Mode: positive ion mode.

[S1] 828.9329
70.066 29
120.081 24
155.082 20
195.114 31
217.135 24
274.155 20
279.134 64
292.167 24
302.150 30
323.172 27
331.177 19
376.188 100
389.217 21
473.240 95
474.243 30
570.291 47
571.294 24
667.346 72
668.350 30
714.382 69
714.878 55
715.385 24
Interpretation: By mass alone: 120.081 C8H10N+, 70.066 C4H8N+. Possible markers: 120.081 (phenylalanine immonium), 70.066 (proline immonium). No formula scored well. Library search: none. tR 4.3 min.

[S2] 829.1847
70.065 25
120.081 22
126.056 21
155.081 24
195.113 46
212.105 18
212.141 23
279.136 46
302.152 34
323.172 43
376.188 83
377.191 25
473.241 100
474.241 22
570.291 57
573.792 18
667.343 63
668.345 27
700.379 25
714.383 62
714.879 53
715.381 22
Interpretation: By mass alone: 126.056 C6H8NO2+, 120.081 C8H10N+, 70.065 C4H8N+. Possible markers: 120.081 (phenylalanine immonium), 70.065 (proline immonium). No formula scored well. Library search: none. tR 4.3 min.

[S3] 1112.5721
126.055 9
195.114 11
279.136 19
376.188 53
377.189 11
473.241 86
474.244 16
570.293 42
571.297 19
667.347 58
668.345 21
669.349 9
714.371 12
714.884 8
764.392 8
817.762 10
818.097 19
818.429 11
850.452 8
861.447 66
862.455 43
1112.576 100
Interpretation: No formula scored well. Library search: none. tR 4.3 min.

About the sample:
Organism: Homo sapiens
Instrument: maXis
Material: saliva
Treatment: before tooth brushing
Extract: methanol
Method: Vials
Time: time point 1
Study: SEED - Saliva Metabolomics
Repository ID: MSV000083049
